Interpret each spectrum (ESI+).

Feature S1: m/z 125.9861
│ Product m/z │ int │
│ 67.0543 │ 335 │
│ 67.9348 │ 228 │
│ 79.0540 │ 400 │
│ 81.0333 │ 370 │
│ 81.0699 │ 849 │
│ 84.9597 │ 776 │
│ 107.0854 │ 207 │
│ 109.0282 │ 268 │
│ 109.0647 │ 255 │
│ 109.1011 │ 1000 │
Probably not a sample metabolite as such: calcium adduct ion, CaC3H4NO2+. This scan alone may not settle the call. Confidence 0.76. RT = 433 s

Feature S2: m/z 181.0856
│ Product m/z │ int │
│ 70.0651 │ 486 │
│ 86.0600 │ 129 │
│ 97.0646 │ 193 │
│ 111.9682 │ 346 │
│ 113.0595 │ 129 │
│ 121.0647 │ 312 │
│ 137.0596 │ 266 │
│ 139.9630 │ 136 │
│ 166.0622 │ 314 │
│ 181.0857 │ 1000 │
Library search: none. No formula scored well. Precursor loses C2H4O2 to 121.0647. Fragments with one fitting formula: 86.0600 C4H8NO+, 70.0651 C4H8N+. Commonly read as 70.0651 (proline immonium), though other structures fit. RT = 429 s

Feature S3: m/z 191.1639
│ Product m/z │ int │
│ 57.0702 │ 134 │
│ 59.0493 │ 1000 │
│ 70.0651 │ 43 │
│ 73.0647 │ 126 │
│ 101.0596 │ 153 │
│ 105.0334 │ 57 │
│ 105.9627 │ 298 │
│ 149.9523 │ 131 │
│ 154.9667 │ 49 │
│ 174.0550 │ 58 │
Ion C10H23O3+, likely [M+H]+ of C10H22O3; structure open. Class: Organooxygen compounds. Confidence 0.81. RT = 444 s.
Fragment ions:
  57.0702 C4H9+
  59.0493 C3H7O+
  73.0647 C4H9O+
  101.0596 C5H9O2+ (C5H14O lost)
Ranked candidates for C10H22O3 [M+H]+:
  0.18 1-(1-butoxypropan-2-yloxy)propan-2-ol, CCCCOCC(C)OCC(C)O
  0.05 2-(2-butoxypropoxy)propan-1-ol, CCCCOC(C)COC(C)CO
  0.77 not listed

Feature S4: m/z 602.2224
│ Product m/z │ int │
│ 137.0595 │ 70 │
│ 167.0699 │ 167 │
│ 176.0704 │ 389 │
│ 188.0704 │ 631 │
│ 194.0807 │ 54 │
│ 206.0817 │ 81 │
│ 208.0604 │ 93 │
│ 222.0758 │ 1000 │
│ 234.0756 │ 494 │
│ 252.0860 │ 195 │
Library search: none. Tentative formulas, best first: C30H36NO12+, score 0.50. RT = 434 s

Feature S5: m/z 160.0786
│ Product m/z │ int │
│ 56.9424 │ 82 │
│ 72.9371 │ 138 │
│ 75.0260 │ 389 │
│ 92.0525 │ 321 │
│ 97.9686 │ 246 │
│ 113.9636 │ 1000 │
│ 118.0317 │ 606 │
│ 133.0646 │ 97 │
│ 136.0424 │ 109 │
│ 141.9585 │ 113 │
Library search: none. No formula scored well. Precursor loses C3H6 to 118.0317. RT = 443 s

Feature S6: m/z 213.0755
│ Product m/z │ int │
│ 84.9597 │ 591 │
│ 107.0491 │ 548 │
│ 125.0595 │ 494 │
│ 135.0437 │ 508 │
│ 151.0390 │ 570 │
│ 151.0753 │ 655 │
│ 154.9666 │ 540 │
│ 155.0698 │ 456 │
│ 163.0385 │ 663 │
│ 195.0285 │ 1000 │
Ion C10H13O5+, likely [M+H]+ of C10H12O5; structure open. Confidence 0.98. RT = 428 s.
Fragment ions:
  107.0491 C7H7O+
  125.0595 C7H9O2+ (C3H4O3 lost)
  135.0437 C8H7O2+ (C2H6O3 lost)
  151.0390 C8H7O3+ (C2H6O2 lost)
  151.0753 C9H11O2+ (CH2O3 lost)
  155.0698 C8H11O3+ (C2H2O2 lost)
  163.0385 C9H7O3+ (CH6O2 lost)

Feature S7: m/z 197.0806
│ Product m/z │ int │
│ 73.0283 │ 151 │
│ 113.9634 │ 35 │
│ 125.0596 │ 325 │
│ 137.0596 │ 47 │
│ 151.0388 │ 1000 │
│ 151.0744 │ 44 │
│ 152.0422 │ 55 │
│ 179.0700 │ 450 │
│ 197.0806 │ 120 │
[M+H]+ of C10H12O4; best candidate, uncertain: beta-Hydroxypropiovanillone, COc1cc(C(=O)CCO)ccc1O. Class: Organooxygen compounds. Confidence 0.57. RT = 441 s.
Fragment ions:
  73.0283 C3H5O2+
  125.0596 C7H9O2+ (C3H4O2 lost)
  137.0596 C8H9O2+ (C2H4O2 lost)
  151.0388 C8H7O3+ (C2H6O lost)
  151.0744 C9H11O2+ (CH2O2 lost)
  179.0700 C10H11O3+ (H2O lost)
  197.0806 C10H13O4+ precursor
Ranked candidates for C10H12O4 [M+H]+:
  0.57 beta-Hydroxypropiovanillone, COc1cc(C(=O)CCO)ccc1O
  0.03 3-hydroxy-1-(3-hydroxy-4-methoxyphenyl)propan-1-one, COc1ccc(C(=O)CCO)cc1O
  0.40 not listed

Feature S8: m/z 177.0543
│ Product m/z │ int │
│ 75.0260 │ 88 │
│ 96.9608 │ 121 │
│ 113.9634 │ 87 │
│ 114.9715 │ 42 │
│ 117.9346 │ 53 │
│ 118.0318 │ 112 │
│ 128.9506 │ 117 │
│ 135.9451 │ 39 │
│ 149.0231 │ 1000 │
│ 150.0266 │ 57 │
[M+H-H2O]+ of C10H10O4; probably Monoethyl phthalate, CCOC(=O)c1ccccc1C(=O)O or a near isomer. Confidence 0.78. RT = 427 s.
Fragment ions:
  149.0231 C8H5O3+ (C2H4 lost)
Ranked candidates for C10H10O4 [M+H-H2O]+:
  0.26 Monoethyl phthalate, CCOC(=O)c1ccccc1C(=O)O
  0.74 not listed

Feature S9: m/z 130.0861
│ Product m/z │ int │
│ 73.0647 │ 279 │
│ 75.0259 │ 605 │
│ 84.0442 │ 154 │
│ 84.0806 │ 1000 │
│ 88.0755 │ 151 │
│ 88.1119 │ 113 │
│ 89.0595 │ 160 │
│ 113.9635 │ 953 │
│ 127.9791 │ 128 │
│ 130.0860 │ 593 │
Ion C6H12NO2+, likely [M+H]+ of C6H11NO2; structure open. RT = 432 s

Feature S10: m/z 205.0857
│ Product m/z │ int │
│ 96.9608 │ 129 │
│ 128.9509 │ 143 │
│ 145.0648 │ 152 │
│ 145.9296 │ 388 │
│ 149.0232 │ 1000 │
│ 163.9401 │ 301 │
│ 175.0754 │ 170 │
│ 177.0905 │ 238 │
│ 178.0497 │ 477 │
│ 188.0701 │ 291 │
Ion formula probably C12H13O3+. RT = 430 s

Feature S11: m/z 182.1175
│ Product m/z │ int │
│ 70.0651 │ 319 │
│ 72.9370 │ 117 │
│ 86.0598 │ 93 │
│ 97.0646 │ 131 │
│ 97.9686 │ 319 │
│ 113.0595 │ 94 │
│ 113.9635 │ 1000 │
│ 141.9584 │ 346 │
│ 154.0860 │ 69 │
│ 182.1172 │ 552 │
Ion formula probably C10H16NO2+. This ion alone may not settle the call. Much of the strong signal is not assigned to this ion. RT = 425 s

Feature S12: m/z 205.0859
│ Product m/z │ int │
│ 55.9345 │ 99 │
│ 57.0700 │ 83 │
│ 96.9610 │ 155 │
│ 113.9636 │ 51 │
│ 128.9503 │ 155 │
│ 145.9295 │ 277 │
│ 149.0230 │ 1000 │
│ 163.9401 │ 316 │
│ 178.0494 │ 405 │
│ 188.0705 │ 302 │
The ion is C12H13O3+. May be an in-source fragment. RT = 440 s

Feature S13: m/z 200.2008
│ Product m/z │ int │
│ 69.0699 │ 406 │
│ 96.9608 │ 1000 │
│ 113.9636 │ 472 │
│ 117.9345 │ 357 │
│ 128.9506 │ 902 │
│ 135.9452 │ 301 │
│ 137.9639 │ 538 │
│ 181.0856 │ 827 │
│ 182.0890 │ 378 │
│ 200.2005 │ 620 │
Ion formula probably C12H26NO+. This scan alone may not settle the call. Much of the strong signal is not assigned to this ion. RT = 427 s

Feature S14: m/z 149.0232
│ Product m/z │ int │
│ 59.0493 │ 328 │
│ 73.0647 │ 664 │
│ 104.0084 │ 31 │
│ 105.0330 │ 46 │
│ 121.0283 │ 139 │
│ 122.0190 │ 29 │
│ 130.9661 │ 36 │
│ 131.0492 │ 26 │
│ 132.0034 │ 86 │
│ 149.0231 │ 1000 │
Ion formula probably C8H5O3+. This scan alone may not settle the call. RT = 443 s

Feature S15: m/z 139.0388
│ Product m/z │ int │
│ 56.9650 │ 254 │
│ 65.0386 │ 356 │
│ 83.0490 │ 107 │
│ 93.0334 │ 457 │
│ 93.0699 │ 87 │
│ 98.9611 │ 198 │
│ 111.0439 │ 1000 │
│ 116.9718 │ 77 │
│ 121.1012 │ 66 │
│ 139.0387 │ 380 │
[M+H]+ of C7H6O3; best candidate, uncertain: 3,4-Dihydroxybenzaldehyde, O=Cc1ccc(O)c(O)c1. Confidence 0.60. RT = 441 s.
Fragment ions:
  65.0386 C5H5+ (C2H2O3 lost)
  83.0490 C5H7O+ (C2O2 lost)
  93.0334 C6H5O+ (CH2O2 lost)
  111.0439 C6H7O2+ (CO lost)
  139.0387 C7H7O3+ precursor
Ranked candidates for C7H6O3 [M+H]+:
  0.60 3,4-Dihydroxybenzaldehyde, O=Cc1ccc(O)c(O)c1
  0.06 2,3-Dihydroxybenzaldehyde, O=Cc1cccc(O)c1O
  0.04 2,5-Dihydroxybenzaldehyde, O=Cc1cc(O)ccc1O
  0.30 not listed

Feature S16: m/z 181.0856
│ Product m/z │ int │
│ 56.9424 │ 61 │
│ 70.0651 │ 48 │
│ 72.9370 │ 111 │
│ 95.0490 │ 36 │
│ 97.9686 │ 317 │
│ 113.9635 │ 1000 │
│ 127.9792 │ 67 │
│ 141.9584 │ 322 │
The ion is C10H13O3+. Much of the strong signal is not assigned to this ion. RT = 432 s

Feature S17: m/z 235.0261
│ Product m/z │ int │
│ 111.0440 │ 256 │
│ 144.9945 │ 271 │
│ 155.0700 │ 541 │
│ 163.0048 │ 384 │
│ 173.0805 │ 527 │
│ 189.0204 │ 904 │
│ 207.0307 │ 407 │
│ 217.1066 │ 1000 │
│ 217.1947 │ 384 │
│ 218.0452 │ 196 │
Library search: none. No formula scored well. Precursor loses CO to 207.0307, CH2O2 to 189.0204, SO3 to 155.0700. RT = 433 s

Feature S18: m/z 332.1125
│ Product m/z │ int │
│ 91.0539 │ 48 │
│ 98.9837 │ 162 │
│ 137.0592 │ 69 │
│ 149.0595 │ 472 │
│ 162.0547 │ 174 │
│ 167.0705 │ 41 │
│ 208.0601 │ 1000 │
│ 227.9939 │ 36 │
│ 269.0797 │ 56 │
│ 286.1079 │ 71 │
Ion C17H18NO6+, likely [M+H]+ of C17H17NO6; structure open. Confidence 0.79. RT = 436 s.
Fragment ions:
  91.0539 C7H7+
  137.0592 C8H9O2+
  149.0595 C9H9O2+
  162.0547 C9H8NO2+
  167.0705 C9H11O3+
  208.0601 C10H10NO4+
  269.0797 C16H13O4+ (CH5NO2 lost)
  286.1079 C16H16NO4+ (CH2O2 lost)

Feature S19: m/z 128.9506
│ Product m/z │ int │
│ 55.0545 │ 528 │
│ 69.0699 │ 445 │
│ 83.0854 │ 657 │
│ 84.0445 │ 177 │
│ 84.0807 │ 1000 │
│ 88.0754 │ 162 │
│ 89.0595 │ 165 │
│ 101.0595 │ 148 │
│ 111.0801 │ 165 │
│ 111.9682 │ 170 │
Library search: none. No formula scored well. RT = 428 s

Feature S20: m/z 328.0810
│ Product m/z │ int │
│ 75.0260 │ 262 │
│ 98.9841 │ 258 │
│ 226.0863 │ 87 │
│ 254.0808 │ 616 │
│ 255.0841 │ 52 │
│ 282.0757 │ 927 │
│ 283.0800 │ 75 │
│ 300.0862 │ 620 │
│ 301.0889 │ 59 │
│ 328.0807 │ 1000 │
Ion C17H14NO6+, likely [M+H]+ of C17H13NO6; structure open. Confidence 0.87. RT = 434 s.
Fragment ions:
  226.0863 C14H12NO2+
  254.0808 C15H12NO3+ (C2H2O3 lost)
  282.0757 C16H12NO4+ (CH2O2 lost)
  300.0862 C16H14NO5+ (CO lost)
  328.0807 C17H14NO6+ precursor
Ranked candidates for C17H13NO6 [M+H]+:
  0.23 O=C(O)c1cc2cc(O)c(O)cc2c(Cc2ccc(O)c(O)c2)n1
  0.03 O=C(O)c1cc(Cc2ccc(O)c(O)c2)c2cc(O)c(O)cc2n1
  0.74 not listed

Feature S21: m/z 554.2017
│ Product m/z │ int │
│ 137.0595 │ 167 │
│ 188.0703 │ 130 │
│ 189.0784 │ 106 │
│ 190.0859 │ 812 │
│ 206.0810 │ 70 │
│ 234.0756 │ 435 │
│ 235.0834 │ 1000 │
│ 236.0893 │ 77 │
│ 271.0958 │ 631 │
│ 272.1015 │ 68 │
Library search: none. Tentative formulas, best first: C29H32NO10+, score 0.57. Assuming C29H32NO10+: fragments: 271.0958 C16H15O4+, 234.0756 C12H12NO4+, 206.0810 C11H12NO3+, 190.0859 C11H12NO2+, 188.0703 C11H10NO2+, 137.0595 C8H9O2+. RT = 440 s

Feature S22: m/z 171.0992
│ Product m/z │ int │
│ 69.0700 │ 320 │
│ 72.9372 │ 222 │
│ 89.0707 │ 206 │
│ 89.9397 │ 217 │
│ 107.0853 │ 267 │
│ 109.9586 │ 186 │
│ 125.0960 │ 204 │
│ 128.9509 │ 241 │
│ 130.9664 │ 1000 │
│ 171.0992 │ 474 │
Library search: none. No formula scored well. RT = 428 s

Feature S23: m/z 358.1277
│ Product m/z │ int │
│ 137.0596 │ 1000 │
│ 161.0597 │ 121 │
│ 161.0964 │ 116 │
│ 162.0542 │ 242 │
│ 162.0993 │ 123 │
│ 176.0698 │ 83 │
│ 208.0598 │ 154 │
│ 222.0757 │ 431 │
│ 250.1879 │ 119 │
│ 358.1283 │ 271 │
Ion C19H20NO6+, likely [M+H]+ of C19H19NO6; structure open. Confidence 0.84. RT = 429 s.
Fragment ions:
  137.0596 C8H9O2+
  161.0597 C10H9O2+
  161.0964 C11H13O+
  162.0542 C9H8NO2+
  176.0698 C10H10NO2+
  208.0598 C10H10NO4+
  222.0757 C11H12NO4+
  358.1283 C19H20NO6+ precursor

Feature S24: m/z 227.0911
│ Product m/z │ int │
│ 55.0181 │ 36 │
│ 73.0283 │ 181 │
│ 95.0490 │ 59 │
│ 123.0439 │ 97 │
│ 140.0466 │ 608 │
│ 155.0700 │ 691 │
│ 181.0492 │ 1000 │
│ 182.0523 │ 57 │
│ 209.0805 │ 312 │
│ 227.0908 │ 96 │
Likely COc1cc(C(=O)CCO)cc(OC)c1O (C11H14O5, [M+H]+). Confidence 0.73. RT = 443 s.
Fragment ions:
  73.0283 C3H5O2+
  95.0490 C6H7O+
  123.0439 C7H7O2+
  140.0466 C7H8O3+•
  155.0700 C8H11O3+ (piece *c1cc(OC)c(O)c(OC)c1)
  181.0492 C9H9O4+ (C2H6O lost)
  209.0805 C11H13O4+ (H2O lost)
  227.0908 C11H15O5+ precursor
Ranked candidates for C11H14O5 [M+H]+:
  0.73 COc1cc(C(=O)CCO)cc(OC)c1O
  0.27 not listed

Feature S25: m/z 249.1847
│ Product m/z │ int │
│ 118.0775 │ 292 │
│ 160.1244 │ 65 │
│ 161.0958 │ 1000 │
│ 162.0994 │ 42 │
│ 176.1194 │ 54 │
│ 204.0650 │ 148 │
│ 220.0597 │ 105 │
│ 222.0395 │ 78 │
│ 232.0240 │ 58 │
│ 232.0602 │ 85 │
Ion C16H25O2+, likely [M+H]+ of C16H24O2; structure open. Confidence 0.90. RT = 444 s.
Fragment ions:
  118.0775 C9H10+•
  161.0958 C11H13O+ (C5H12O lost)

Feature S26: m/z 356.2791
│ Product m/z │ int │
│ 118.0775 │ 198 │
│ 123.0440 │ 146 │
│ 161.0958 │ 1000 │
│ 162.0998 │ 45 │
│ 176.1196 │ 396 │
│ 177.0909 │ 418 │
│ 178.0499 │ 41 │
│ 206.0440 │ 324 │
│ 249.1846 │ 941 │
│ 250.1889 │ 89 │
[M+NH4]+ of C20H34O4; best candidate, uncertain: 1,4-bis(2-tert-butylperoxypropan-2-yl)benzene, CC(C)(C)OOC(C)(C)c1ccc(C(C)(C)OOC(C)(C)C)cc1. Confidence 0.56. RT = 435 s.
Fragment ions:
  118.0775 C9H10+•
  123.0440 C7H7O2+
  161.0958 C11H13O+
  176.1196 C12H16O+•
  177.0909 C11H13O2+
Ranked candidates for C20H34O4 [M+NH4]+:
  0.56 1,4-bis(2-tert-butylperoxypropan-2-yl)benzene, CC(C)(C)OOC(C)(C)c1ccc(C(C)(C)OOC(C)(C)C)cc1
  0.44 not listed

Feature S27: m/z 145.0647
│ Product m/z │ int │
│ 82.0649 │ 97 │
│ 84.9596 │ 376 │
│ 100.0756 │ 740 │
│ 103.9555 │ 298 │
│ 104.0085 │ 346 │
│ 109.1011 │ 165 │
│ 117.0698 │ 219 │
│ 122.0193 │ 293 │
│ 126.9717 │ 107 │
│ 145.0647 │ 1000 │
The ion is C10H9O+. This ion alone may not settle the call. Much of the strong signal is not assigned to this ion. RT = 431 s

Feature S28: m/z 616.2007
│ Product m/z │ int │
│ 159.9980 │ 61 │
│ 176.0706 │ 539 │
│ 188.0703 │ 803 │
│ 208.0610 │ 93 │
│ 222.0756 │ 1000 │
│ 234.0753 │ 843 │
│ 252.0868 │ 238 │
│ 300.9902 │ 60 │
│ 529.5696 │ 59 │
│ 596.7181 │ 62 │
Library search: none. Tentative formulas, best first: C28H35NNaO13+, score 0.37; C30H34NO13+, score 0.21. RT = 430 s

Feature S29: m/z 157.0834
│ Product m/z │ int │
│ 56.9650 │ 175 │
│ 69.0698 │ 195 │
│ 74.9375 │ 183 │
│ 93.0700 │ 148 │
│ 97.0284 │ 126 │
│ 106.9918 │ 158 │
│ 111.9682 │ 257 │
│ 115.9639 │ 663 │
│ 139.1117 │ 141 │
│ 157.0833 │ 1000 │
Ion formula probably C6H14NaO3+. This scan alone may not settle the call. Much of the strong signal is not assigned to this ion. RT = 426 s

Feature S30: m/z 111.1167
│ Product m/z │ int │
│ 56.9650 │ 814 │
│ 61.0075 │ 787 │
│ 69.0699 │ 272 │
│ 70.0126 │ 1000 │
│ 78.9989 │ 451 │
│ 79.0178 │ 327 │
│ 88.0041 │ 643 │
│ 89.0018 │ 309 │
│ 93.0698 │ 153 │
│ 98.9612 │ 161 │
Ion formula probably C8H15+. May be an in-source fragment. Much of the strong signal is not assigned to this ion. RT = 437 s

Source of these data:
The study covers: Bacteria, Fungi
Acquired on: Q Exactive Plus
Run details: method: reverse phase LC-MS/MS, Q Exactive Plus; material: wood shavings extract; extract: 50% methanol soak
Data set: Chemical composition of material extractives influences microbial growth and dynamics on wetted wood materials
